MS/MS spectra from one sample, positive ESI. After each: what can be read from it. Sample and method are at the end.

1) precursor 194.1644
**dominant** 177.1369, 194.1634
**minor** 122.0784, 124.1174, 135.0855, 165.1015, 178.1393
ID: Neutral losses: NH3 to 177.1369. Ion C11H20N3+, likely [M+H]+ of C11H19N3; structure open. Estimated probability 0.73. Retention 108 s.

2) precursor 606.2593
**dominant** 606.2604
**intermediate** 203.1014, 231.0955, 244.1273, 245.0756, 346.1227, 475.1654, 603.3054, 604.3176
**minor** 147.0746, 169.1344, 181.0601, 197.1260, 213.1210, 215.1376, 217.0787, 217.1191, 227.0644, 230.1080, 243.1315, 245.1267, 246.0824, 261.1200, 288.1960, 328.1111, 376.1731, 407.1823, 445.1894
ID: Peaks explained: 245.0756 C9H13N2O6+, 203.1014 C8H15N2O4+. Ion C24H40N5O13+, likely [M+H]+ of C24H39N5O13; structure open. Estimated probability 0.77. Retention 123 s.

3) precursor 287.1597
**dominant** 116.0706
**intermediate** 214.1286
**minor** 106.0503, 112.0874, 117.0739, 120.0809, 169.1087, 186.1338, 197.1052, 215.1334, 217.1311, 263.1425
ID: Fragments with one fitting formula: 116.0706 C5H10NO2+. Candidate ion formulas, none certain: C13H23N2O5+ 0.26. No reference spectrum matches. Retention 135 s.

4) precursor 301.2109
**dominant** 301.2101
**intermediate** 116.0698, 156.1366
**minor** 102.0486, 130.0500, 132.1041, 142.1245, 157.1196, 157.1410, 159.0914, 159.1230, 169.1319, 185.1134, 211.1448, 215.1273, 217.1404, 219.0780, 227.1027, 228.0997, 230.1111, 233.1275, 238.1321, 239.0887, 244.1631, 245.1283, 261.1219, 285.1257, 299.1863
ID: Main product ions: 215.1273 C11H19O4+, 211.1448 C11H19N2O2+, 169.1319 C9H17N2O+, 159.0914 C10H11N2+, 156.1366 C9H18NO+, 116.0698 C5H10NO2+. Ion formula probably C15H29N2O4+. Estimated probability 0.80. Retention 138 s.

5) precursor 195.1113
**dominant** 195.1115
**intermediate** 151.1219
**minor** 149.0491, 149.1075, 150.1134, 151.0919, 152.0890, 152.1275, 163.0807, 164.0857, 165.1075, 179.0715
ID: Neutral losses: CO2 to 151.1219, CH2O2 to 149.1075. Ion formula probably C10H15N2O2+. A better scan would help confirm this. Estimated probability 0.80. Retention 161 s.
Possible structures for C10H14N2O2 [M+H]+ (probability): 3-ethyl-4-(1H-imidazol-5-ylmethyl)oxolan-2-one, CCC1C(=O)OCC1Cc1cnc[nH]1 0.08 | Laccarin, CC(O)=C1C(O)=NC2C1=NCCC2C 0.05 | 3-(4,5,6,7-tetrahydro-1H-benzimidazol-2-yl)propanoic acid, O=C(O)CCc1nc2c([nH]1)CCCC2 0.03 | none of these 0.84

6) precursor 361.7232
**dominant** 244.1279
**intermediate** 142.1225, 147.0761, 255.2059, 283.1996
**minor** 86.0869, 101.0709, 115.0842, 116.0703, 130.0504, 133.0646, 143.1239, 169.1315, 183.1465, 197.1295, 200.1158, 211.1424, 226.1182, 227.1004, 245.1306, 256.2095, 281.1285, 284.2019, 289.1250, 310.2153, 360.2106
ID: Fragments with one fitting formula: 116.0703 C5H10NO2+, 101.0709 C4H9N2O+. No confident formula. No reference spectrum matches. Retention 176 s.

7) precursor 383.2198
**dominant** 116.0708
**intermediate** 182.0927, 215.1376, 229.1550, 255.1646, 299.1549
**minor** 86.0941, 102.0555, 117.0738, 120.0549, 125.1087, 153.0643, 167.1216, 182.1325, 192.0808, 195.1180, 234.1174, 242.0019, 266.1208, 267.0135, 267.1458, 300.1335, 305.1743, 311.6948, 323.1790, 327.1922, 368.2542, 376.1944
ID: Neutral losses: C6H6 to 305.1743. Fragments with one fitting formula: 125.1087 C7H13N2+, 116.0708 C5H10NO2+, 102.0555 C4H8NO2+. No confident formula. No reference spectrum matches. Retention 205 s.

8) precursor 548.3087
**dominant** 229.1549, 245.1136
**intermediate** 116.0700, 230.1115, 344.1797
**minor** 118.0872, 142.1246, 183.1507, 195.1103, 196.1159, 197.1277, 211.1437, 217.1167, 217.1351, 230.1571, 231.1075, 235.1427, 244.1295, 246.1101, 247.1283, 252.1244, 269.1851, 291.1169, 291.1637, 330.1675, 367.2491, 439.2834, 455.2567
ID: Fragments with one fitting formula: 118.0872 C5H12NO2+, 116.0700 C5H10NO2+. No confident formula. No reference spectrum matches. Retention 215 s.

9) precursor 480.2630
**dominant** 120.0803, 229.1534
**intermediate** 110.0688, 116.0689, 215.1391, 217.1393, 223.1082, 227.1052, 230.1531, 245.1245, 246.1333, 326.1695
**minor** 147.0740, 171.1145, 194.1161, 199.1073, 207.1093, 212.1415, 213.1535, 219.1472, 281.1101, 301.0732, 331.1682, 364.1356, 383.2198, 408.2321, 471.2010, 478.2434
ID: Fragments with one fitting formula: 116.0689 C5H10NO2+. No confident formula. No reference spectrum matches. Retention 220 s.

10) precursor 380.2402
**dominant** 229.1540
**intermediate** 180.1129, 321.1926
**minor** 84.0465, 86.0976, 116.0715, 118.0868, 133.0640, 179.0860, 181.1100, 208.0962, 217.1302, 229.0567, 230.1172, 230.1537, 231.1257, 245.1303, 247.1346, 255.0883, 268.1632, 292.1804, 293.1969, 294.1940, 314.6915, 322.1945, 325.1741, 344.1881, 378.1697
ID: Fragments with one fitting formula: 118.0868 C5H12NO2+, 116.0715 C5H10NO2+. No confident formula. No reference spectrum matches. Retention 221 s.

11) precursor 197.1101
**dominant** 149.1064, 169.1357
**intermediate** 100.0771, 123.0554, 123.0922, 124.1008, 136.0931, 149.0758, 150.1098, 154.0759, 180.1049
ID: Neutral losses: CH4S to 149.1064. Fragments with one fitting formula: 123.0922 C7H11N2+. No confident formula. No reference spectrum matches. Retention 227 s.

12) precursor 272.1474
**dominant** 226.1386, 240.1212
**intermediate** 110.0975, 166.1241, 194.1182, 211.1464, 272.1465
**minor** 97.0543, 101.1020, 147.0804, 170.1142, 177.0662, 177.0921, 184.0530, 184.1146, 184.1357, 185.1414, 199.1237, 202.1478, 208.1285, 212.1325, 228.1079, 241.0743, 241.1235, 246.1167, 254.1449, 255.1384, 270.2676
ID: Neutral losses: CH4O to 240.1212. Peaks explained: 240.1212 C12H18NO4+, 194.1182 C11H16NO2+, 166.1241 C10H16NO+, 110.0975 C7H12N+. Ion formula probably C13H22NO5+. Estimated probability 0.56. Retention 264 s.

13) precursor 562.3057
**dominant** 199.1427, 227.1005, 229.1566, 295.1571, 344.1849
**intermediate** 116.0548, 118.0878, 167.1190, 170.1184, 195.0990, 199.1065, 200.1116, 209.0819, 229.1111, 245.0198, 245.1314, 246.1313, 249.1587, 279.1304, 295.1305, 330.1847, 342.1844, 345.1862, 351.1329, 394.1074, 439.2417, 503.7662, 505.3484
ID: Fragments with one fitting formula: 118.0878 C5H12NO2+. No confident formula. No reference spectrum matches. Retention 284 s.

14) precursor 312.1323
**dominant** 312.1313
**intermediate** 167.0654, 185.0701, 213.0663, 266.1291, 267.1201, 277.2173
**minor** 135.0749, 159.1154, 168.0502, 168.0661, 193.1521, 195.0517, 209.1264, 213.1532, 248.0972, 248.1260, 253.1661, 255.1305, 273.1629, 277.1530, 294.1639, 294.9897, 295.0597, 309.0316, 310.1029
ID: Neutral losses: CH2O2 to 266.1291. Ion formula probably C17H18N3O3+. A better scan would help confirm this. Retention 297 s.

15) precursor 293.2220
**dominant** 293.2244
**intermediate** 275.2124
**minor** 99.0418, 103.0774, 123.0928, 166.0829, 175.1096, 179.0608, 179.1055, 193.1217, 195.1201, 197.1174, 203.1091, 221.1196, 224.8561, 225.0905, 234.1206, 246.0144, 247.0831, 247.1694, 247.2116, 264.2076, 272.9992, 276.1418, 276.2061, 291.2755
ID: Neutral losses: H2O to 275.2124. Ion formula probably C17H29N2O2+. Retention 308 s.

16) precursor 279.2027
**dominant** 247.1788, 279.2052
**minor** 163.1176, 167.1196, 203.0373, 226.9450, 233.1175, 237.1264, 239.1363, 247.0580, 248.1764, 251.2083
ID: Neutral losses: CH4O to 247.1788. No confident formula. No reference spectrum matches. Retention 320 s.

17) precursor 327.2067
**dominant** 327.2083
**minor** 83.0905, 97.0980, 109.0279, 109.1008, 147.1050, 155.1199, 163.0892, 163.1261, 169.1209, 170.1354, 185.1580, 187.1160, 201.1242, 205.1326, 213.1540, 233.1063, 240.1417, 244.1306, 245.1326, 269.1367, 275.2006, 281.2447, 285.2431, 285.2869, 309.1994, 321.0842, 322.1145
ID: Candidate ion formulas, none certain: C17H31N2O2S+ 0.15. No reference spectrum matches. Retention 324 s.

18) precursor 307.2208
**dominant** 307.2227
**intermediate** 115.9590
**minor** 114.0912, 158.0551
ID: Ion formula probably C17H32NaO3+. Another ion of the same compound would help confirm this. Retention 371 s.

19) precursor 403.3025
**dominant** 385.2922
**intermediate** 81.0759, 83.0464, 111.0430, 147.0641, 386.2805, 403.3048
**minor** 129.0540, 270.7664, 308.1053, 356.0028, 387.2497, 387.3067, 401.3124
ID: Neutral losses: H2O to 385.2922. Ion formula C22H43O6+; adduct and structure open. Class: Fatty Acyls. A better scan would help confirm this. Estimated probability 0.92. Retention 411 s.
Possible structures (probability): Span 40, CCCCCCCCCCCCCCCC(=O)OCC(O)C1OCC(O)C1O as [M+H]+ 0.13 | 2,3,4,5,6-pentahydroxyhexyl hexadecanoate, CCCCCCCCCCCCCCCC(=O)OCC(O)C(O)C(O)C(O)CO as [M+H-H2O]+ 0.03 | none of these 0.84

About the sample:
Source: Staphylococcus pasteuri
Acquired on: maXis
Sample: setting: healthy human skin isolate; medium: Tryptic Soy Broth; extract: methanol; material: bacterial culture supernatant extract
Dataset: Staphylococcus healthy skin isolates
